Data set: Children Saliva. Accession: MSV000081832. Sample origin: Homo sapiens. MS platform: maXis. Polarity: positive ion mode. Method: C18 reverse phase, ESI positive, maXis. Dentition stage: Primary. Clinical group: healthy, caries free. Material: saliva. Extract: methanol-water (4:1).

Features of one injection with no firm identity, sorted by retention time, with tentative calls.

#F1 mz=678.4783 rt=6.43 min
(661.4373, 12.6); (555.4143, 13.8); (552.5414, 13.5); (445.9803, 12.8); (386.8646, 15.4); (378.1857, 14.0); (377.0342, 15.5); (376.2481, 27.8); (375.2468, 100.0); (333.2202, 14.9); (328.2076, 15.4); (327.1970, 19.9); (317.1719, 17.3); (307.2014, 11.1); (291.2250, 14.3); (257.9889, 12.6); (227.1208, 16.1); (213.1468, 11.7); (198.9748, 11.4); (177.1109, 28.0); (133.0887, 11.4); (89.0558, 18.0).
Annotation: Best ion formula, uncertain: C35H68NO11+. A better scan would help confirm this.

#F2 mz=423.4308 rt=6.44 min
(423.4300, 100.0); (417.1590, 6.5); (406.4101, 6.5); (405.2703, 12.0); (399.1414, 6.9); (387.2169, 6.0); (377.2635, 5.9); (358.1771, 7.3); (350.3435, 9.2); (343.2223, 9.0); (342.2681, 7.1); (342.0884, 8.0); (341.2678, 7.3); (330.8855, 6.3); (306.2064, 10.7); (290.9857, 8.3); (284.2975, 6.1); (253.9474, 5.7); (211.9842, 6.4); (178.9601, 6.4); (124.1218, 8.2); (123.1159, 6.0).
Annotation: Best ion formula, uncertain: C27H55N2O+. A better scan would help confirm this.

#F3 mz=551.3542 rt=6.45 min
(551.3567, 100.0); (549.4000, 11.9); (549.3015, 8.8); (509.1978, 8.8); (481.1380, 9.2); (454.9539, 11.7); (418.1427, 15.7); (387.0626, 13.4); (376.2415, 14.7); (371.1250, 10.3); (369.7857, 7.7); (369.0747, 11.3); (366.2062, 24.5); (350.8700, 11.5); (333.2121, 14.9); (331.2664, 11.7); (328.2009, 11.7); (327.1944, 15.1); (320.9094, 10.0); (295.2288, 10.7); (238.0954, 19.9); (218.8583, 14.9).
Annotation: Best ion formula, uncertain: C29H52NaO8+. This ion alone may not settle the call.

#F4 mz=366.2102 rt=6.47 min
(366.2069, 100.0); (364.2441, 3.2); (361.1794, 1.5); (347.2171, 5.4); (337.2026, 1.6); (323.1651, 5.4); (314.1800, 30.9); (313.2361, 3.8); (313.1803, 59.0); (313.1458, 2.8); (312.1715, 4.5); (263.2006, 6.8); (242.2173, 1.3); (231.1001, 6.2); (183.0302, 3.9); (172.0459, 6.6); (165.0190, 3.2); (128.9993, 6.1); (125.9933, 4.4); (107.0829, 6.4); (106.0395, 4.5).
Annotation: Likely formula C18H33NO3S ([M+Na]+, ion C18H33NNaO3S+). This ion alone may not settle the call.
Peak formulas, by exact mass: 128.9993 = C5H5O2S+; 263.2006 = C17H27O2+; 313.1803 = C15H30NaO3S+ (loss of C3H3N); 314.1800 = C16H28NO3S+ (loss of C2H5Na); 323.1651 = C16H28NaO3S+ (loss of C2H5N); 366.2069 = C18H33NNaO3S+ precursor

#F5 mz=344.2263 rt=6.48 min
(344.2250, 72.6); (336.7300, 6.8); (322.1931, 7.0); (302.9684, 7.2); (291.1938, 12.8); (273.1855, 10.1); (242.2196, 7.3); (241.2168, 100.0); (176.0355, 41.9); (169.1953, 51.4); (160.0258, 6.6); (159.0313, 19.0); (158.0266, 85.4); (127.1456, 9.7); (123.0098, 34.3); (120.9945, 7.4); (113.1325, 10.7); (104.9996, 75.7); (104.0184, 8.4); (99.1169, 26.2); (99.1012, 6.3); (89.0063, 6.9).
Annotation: Best ion formula, uncertain: C18H34NO3S+. A better scan would help confirm this.
Peak formulas, by exact mass: 89.0063 = C3H5OS+; 99.1169 = C7H15+; 104.9996 = C3H5O2S+; 113.1325 = C8H17+; 120.9945 = C3H5O3S+; 123.0098 = C3H7O3S+; 158.0266 = C6H8NO2S+; 169.1953 = C12H25+; 241.2168 = C15H29O2+; 344.2250 = C18H34NO3S+ precursor

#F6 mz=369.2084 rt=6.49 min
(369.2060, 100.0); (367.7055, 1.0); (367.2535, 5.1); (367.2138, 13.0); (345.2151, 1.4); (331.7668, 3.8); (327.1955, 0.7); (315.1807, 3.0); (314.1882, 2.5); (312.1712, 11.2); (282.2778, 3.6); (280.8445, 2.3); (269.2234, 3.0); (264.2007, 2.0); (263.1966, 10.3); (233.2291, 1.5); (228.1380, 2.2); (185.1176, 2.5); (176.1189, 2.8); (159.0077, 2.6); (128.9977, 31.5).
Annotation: Best ion formula, uncertain: C18H34NaO4S+. This ion alone may not settle the call.
Peak formulas, by exact mass: 128.9977 = C3H6NaO2S+; 185.1176 = C10H17O3+; 263.1966 = C15H28NaO2+; 369.2060 = C18H34NaO4S+ precursor

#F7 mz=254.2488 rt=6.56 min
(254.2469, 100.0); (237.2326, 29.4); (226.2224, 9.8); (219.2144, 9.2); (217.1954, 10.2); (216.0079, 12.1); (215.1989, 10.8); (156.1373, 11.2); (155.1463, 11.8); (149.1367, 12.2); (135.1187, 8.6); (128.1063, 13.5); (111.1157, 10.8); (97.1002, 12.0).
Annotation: Best ion formula, uncertain: C16H32NO+.

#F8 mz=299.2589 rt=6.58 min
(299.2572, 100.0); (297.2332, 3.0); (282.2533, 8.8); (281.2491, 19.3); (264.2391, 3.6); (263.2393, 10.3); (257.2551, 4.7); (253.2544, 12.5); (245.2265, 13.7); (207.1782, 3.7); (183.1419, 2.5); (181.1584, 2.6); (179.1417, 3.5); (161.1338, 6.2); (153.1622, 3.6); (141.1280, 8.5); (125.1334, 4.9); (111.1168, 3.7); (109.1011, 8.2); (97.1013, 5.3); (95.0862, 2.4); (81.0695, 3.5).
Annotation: Likely formula C18H34O3 ([M+H]+, ion C18H35O3+).
Peak formulas, by exact mass: 81.0695 = C6H9+; 95.0862 = C7H11+; 97.1013 = C7H13+; 109.1011 = C8H13+; 111.1168 = C8H15+; 125.1334 = C9H17+; 141.1280 = C9H17O+; 181.1584 = C12H21O+; 245.2265 = C18H29+ (loss of 3 H2O); 281.2491 = C18H33O2+ (loss of H2O); 299.2572 = C18H35O3+ precursor
Ranked candidates for C18H34O3 [M+H]+: 10-Oxooctadecanoic acid, CCCCCCCCC(=O)CCCCCCCCC(=O)O (0.24); FA 18:1+1O, CCCCCCCCC1OC1CCCCCCCC(=O)O (0.05); not listed (0.71)

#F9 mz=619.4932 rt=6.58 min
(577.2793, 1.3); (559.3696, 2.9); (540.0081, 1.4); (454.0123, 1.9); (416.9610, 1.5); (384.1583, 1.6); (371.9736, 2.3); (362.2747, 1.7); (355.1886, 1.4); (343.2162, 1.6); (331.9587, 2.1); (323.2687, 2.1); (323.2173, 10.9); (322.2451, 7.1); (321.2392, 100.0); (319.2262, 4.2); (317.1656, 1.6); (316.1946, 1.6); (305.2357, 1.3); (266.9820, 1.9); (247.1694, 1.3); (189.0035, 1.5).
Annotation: Best ion formula, uncertain: C36H68NaO6+.
Peak formulas, by exact mass: 321.2392 = C18H34NaO3+; 323.2173 = C17H32NaO4+

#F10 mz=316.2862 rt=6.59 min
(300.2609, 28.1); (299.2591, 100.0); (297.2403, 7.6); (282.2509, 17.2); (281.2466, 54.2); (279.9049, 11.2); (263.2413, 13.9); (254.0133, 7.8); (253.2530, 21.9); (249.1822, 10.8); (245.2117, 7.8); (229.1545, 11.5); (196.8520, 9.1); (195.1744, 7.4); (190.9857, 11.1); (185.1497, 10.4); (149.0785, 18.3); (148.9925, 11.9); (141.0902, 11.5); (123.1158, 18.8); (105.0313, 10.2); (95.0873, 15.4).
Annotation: Likely formula C18H34O3 ([M+NH4]+, ion C18H38NO3+). Likely class: Fatty Acyls.
Peak formulas, by exact mass: 123.1158 = C9H15+; 141.0902 = C8H13O2+; 245.2117 = C14H29O3+ (loss of C4H9N); 253.2530 = C17H33O+ (loss of CH5NO2); 281.2466 = C18H33O2+ (loss of H2O + NH3); 299.2591 = C18H35O3+ (loss of NH3)
Ranked candidates for C18H34O3 [M+NH4]+: FA 18:1+1O, CCCCCCCCC1OC1CCCCCCCC(=O)O (0.43); 12-Oxooctadecanoic acid, CCCCCCC(=O)CCCCCCCCCCC(=O)O (0.12); 10-Oxooctadecanoic acid, CCCCCCCCC(=O)CCCCCCCCC(=O)O (0.05); 9-Oxooctadecanoic acid, CCCCCCCCCC(=O)CCCCCCCC(=O)O (0.03); not listed (0.37)

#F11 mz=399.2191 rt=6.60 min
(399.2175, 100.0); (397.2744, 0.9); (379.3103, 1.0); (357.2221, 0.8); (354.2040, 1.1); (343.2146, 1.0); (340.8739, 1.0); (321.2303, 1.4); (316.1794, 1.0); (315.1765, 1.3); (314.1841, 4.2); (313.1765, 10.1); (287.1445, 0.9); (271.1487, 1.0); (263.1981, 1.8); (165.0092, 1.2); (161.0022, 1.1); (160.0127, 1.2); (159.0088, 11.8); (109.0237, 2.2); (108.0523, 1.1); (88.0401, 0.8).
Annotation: Best ion formula, uncertain: C24H31O5+. A better scan would help confirm this.

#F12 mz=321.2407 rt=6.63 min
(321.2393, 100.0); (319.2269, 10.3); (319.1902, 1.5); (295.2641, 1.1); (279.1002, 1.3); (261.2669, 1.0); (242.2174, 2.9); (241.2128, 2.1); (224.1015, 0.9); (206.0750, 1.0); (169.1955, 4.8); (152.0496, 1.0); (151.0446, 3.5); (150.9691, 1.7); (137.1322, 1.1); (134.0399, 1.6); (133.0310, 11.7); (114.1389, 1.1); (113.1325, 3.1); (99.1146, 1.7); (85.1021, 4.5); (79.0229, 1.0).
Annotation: Best ion formula, uncertain: C18H34NaO3+. This ion alone may not settle the call.

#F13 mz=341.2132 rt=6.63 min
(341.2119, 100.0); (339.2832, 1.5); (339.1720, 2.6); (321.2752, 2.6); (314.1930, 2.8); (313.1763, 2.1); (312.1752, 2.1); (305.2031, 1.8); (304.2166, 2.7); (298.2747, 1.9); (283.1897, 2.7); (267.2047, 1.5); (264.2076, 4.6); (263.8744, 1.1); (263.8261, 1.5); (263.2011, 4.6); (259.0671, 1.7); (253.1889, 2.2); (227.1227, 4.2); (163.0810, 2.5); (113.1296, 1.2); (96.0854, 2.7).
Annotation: Best ion formula, uncertain: C22H29O3+. A better scan would help confirm this.

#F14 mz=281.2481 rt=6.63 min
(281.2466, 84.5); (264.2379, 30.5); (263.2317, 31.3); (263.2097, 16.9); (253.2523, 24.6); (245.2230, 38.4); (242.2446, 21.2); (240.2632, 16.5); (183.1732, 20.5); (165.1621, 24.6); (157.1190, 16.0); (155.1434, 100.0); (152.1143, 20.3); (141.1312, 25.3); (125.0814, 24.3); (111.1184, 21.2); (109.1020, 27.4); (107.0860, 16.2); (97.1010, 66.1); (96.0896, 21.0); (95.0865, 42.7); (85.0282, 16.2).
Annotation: Ion formula C18H33O2+; adduct and structure open.

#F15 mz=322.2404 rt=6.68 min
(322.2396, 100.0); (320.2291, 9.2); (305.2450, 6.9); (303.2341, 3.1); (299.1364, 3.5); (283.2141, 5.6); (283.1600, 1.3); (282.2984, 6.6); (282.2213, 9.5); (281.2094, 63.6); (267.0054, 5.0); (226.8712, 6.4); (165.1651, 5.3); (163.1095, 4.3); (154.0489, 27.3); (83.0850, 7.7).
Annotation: Best ion formula, uncertain: C19H32NO3+. A better scan would help confirm this.
Peak formulas, by exact mass: 83.0850 = C6H11+; 154.0489 = C7H8NO3+; 281.2094 = C17H29O3+ (loss of C2H3N); 322.2396 = C19H32NO3+ precursor

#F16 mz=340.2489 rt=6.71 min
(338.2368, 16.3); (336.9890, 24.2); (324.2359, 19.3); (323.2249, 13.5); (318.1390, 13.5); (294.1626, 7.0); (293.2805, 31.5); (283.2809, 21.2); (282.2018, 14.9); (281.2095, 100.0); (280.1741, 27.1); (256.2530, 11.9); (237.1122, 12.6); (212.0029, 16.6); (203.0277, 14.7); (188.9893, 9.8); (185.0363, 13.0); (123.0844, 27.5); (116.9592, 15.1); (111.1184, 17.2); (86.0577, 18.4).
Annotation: Best ion formula, uncertain: C19H34NO4+. Some main peaks are unassigned, so the spectrum may be mixed.

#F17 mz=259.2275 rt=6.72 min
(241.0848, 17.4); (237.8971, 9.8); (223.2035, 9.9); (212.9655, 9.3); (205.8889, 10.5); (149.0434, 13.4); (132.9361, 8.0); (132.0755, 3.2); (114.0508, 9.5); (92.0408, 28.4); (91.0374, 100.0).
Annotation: Best ion formula, uncertain: C15H31O3+. A better scan would help confirm this. Some main peaks are unassigned, so the spectrum may be mixed.

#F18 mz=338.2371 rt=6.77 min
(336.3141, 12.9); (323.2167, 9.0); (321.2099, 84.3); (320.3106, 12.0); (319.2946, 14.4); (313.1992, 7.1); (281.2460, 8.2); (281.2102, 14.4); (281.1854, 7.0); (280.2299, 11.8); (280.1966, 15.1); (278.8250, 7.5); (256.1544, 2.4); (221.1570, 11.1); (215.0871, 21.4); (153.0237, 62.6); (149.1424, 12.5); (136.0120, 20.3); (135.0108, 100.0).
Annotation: Best ion formula, uncertain: C16H36NO4S+. A better scan would help confirm this.

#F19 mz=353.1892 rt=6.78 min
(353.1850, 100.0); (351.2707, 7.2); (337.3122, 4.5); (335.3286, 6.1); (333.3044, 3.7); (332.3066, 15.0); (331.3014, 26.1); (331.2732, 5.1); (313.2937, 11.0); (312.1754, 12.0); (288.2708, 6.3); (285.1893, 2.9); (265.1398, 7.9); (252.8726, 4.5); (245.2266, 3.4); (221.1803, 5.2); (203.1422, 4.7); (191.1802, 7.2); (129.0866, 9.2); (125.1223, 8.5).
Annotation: Best ion formula, uncertain: C21H25N2O3+. A better scan would help confirm this.

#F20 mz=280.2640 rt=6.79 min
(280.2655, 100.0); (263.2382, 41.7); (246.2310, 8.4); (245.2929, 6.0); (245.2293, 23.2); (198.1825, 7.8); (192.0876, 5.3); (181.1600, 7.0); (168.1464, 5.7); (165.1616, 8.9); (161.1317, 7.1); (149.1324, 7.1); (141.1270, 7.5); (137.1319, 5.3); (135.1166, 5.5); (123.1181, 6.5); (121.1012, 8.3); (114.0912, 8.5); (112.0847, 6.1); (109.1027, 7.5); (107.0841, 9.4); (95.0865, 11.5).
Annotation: Tentatively the lipid FA 18:2 amide (C18H33NO, [M+H]+).

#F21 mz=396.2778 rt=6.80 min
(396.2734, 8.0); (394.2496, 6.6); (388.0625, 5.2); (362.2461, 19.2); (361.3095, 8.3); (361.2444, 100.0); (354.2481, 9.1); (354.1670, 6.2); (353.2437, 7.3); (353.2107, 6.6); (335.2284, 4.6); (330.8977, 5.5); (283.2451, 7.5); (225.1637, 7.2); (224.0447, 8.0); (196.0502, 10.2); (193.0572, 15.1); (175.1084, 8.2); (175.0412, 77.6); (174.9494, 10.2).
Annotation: Best ion formula, uncertain: C22H38NO5+. A better scan would help confirm this.

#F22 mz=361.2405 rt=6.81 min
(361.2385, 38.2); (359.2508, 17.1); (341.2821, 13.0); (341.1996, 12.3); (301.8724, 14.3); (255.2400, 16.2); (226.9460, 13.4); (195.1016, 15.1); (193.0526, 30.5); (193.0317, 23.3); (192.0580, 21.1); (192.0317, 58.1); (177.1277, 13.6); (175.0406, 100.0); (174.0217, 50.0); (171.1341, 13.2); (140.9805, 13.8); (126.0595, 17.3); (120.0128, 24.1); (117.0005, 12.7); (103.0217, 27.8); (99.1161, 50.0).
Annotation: Best ion formula, uncertain: C22H33O4+. A better scan would help confirm this. Some main peaks are unassigned, so the spectrum may be mixed.
